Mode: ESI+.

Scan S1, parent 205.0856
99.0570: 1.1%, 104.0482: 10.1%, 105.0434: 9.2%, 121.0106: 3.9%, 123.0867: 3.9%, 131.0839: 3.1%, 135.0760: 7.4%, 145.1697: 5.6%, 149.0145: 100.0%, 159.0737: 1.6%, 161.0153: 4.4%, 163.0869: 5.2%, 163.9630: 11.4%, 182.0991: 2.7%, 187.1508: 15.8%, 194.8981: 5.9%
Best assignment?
Best ion formula, uncertain: C12H13O3+. A better scan would help confirm this. Much of the strong signal is not assigned to this ion. It comes off at 11.2 min.

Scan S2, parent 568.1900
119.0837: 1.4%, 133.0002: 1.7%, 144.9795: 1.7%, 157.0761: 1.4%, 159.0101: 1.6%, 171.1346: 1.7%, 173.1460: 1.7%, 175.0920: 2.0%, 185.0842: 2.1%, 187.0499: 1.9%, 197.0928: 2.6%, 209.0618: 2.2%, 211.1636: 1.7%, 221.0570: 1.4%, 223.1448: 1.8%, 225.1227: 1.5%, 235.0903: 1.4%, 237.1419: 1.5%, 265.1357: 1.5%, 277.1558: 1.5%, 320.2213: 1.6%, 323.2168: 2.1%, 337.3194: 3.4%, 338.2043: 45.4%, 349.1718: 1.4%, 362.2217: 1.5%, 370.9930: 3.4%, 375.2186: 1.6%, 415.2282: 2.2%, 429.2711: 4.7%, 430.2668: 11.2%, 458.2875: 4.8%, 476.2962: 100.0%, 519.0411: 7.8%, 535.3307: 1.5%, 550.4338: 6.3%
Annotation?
Reads as siloxane background ion. A better scan would help confirm this. It comes off at 11.3 min.

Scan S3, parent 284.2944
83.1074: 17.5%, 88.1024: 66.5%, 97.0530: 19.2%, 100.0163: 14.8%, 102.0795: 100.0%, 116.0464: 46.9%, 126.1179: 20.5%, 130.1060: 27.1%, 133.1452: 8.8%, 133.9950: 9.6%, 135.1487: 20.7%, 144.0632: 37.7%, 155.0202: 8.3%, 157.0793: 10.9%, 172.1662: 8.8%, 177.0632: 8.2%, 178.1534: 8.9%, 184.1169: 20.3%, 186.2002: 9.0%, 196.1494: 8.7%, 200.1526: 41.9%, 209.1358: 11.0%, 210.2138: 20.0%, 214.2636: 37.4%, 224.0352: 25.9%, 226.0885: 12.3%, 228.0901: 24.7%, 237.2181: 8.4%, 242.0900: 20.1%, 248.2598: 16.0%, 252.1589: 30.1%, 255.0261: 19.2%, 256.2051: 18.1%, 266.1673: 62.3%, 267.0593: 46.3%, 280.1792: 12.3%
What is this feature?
Best ion formula, uncertain: C18H38NO+. Much of the strong signal is not assigned to this ion. It comes off at 11.3 min.

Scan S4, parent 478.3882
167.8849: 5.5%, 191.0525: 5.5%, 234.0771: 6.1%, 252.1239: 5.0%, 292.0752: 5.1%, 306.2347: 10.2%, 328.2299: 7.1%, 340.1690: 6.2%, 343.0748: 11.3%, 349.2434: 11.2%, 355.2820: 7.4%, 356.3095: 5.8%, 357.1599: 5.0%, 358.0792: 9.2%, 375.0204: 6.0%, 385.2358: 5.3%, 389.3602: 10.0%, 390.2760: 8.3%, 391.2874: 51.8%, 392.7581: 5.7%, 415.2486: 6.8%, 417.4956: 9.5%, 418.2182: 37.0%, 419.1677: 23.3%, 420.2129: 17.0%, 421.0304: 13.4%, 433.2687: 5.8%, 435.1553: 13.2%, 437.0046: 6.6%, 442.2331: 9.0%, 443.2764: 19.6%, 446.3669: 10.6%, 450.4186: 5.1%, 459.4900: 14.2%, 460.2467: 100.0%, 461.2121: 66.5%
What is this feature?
Best ion formula, uncertain: C29H52NO4+. Much of the strong signal is not assigned to this ion. It comes off at 11.3 min.

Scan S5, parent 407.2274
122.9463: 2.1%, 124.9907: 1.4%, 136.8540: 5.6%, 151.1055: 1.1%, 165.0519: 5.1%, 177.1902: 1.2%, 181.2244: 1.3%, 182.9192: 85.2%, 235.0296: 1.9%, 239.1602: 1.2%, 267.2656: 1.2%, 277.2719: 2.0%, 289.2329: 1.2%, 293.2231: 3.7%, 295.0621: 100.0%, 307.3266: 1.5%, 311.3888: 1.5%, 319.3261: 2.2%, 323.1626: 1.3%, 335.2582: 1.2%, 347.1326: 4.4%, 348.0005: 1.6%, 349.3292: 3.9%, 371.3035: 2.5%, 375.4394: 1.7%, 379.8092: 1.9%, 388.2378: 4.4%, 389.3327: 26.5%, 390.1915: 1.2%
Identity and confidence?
Best ion formula, uncertain: C20H39O4S2+. A better scan would help confirm this. Much of the strong signal is not assigned to this ion. It comes off at 11.3 min.

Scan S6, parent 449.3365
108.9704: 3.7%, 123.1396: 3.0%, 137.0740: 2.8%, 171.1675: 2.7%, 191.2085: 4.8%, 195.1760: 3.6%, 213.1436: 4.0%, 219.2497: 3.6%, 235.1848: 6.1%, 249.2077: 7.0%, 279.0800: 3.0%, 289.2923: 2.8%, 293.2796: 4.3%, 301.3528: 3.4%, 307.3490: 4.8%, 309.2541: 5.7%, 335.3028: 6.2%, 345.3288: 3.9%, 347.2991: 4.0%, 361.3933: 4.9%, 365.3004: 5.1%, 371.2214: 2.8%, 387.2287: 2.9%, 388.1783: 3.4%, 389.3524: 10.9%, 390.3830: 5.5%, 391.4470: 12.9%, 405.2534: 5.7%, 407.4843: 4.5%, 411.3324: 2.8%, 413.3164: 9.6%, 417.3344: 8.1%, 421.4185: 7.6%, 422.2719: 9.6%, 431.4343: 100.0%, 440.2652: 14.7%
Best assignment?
Best ion formula, uncertain: C26H45N2O4+. A better scan would help confirm this. Much of the strong signal is not assigned to this ion. It comes off at 11.4 min.

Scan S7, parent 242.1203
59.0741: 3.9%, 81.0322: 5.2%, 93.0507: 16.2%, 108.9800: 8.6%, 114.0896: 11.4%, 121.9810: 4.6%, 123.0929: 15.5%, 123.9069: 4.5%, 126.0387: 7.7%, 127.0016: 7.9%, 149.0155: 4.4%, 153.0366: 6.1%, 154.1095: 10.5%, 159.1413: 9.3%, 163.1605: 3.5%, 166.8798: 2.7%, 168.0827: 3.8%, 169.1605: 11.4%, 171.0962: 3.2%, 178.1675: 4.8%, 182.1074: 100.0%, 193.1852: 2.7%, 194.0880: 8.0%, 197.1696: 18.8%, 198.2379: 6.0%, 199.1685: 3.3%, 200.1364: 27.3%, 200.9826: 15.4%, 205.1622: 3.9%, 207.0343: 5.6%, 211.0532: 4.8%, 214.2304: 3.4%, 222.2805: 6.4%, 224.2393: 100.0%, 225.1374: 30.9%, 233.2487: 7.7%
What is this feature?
Best ion formula, uncertain: C12H20NO2S+. A better scan would help confirm this. Much of the strong signal is not assigned to this ion. It comes off at 11.5 min.

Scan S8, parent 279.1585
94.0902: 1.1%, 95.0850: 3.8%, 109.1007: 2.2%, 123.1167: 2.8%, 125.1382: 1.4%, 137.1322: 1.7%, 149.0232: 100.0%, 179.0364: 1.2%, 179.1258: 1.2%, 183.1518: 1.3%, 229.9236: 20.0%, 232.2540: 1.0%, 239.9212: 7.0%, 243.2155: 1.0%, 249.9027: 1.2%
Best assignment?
Ion C16H23O4+, likely [M+H]+ of C16H22O4; structure open. Likely class: Benzene and substituted derivatives. It comes off at 11.5 min.
Possible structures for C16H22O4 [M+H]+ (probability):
- Dibutyl phthalate, CCCCOC(=O)c1ccccc1C(=O)OCCCC, p=0.30
- Diisobutyl phthalate, CC(C)COC(=O)c1ccccc1C(=O)OCC(C)C, p=0.08
- MEHP, CCCCC(CC)COC(=O)c1ccccc1C(=O)O, p=0.05
- Octyl hydrogen phthalate, CCCCCCCCOC(=O)c1ccccc1C(=O)O, p=0.05
- none of these, p=0.52
Peak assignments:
- 149.0232 C8H5O3+ (loss of C8H18O)

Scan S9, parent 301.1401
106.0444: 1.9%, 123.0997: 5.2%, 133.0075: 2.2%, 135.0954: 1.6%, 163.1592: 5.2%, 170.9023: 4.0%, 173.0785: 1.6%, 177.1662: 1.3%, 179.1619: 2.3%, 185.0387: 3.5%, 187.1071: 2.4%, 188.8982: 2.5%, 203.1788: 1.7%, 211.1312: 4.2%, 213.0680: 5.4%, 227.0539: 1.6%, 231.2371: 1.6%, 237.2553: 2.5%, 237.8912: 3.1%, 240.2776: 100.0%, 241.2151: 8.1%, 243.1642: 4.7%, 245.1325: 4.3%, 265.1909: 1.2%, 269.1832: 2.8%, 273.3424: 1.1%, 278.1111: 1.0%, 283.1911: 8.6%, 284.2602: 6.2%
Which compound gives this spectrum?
Best ion formula, uncertain: C16H22NaO4+. A better scan would help confirm this. Much of the strong signal is not assigned to this ion. It comes off at 11.6 min.

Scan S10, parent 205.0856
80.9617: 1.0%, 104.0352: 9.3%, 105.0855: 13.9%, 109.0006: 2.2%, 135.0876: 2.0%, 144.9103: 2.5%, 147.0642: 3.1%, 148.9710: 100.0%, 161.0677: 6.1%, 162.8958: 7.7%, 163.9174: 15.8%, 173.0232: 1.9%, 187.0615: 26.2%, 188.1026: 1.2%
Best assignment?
Best ion formula, uncertain: C12H13O3+. A better scan would help confirm this. Much of the strong signal is not assigned to this ion. It comes off at 11.6 min.

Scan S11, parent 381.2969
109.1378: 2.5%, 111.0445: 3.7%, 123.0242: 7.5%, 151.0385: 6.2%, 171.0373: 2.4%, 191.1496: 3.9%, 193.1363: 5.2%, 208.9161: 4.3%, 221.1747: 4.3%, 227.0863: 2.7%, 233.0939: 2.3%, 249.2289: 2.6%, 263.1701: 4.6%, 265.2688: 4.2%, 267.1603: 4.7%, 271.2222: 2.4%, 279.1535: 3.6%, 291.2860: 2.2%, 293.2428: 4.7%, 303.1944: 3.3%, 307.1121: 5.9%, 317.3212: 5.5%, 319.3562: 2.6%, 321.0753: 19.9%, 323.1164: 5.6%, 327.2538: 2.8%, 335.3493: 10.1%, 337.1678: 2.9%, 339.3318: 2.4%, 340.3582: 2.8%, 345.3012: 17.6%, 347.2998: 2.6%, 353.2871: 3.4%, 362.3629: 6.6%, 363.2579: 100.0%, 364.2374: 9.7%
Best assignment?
Best ion formula, uncertain: C21H42NaO4+. Another ion of the same compound would help confirm this. Much of the strong signal is not assigned to this ion. It comes off at 11.7 min.

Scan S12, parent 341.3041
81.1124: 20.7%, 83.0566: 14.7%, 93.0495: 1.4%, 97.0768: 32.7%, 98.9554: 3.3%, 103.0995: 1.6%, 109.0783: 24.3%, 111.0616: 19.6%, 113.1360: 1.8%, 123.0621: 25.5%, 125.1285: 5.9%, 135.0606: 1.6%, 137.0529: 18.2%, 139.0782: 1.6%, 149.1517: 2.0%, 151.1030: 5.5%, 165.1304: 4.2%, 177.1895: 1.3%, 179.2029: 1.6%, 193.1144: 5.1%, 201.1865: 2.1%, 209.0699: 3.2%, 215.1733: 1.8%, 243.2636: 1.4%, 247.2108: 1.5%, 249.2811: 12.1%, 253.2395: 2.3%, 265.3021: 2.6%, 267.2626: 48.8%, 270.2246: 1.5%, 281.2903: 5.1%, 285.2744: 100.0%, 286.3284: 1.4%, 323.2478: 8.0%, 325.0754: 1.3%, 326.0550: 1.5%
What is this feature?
Composition C21H41O3+; not identified further. A better scan would help confirm this. Much of the strong signal is not assigned to this ion. It comes off at 11.7 min.

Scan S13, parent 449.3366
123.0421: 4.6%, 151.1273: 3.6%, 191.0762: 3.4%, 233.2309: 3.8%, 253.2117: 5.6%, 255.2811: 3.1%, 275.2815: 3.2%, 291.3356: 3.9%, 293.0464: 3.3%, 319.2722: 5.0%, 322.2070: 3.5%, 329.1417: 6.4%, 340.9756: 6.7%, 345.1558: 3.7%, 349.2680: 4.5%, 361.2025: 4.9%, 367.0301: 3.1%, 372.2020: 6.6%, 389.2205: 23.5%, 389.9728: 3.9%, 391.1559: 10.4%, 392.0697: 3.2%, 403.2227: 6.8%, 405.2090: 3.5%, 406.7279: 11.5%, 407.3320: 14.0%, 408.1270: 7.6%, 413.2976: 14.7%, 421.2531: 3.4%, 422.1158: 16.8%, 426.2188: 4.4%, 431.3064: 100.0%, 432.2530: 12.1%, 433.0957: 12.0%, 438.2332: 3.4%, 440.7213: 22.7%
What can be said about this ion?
Best ion formula, uncertain: C26H45N2O4+. A better scan would help confirm this. Much of the strong signal is not assigned to this ion. It comes off at 11.8 min.

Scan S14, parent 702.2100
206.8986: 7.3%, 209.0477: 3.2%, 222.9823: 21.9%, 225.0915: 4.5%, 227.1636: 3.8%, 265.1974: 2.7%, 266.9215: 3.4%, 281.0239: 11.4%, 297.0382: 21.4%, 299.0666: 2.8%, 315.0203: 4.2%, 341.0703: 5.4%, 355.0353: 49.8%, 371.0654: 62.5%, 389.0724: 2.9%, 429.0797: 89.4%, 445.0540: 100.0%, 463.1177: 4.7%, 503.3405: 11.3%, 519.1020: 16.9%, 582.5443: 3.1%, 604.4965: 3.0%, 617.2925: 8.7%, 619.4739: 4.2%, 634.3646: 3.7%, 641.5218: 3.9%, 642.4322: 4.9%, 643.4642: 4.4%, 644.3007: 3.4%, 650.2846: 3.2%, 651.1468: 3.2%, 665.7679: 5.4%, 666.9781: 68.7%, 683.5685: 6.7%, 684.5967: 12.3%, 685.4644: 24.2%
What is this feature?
Reads as siloxane background ion. A better scan would help confirm this. It comes off at 11.8 min.

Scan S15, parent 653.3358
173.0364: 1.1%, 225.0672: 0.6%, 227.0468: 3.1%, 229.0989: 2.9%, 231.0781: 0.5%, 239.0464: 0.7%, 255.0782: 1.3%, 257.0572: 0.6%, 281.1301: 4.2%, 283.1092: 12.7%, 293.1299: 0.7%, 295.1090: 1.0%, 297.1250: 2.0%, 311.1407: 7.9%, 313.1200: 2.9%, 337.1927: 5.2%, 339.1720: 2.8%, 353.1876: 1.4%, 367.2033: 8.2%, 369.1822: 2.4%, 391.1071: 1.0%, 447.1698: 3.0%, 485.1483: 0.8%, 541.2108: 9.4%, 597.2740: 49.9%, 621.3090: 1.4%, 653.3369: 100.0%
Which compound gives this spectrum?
Precursor loses C4H8 to 597.2740. Formula candidates: C34H55O8P2+ (100% of fragment height). It comes off at 11.9 min.

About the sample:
Source: Homo sapiens
Mass spectrometer: LTQ Velos ETD
Preparation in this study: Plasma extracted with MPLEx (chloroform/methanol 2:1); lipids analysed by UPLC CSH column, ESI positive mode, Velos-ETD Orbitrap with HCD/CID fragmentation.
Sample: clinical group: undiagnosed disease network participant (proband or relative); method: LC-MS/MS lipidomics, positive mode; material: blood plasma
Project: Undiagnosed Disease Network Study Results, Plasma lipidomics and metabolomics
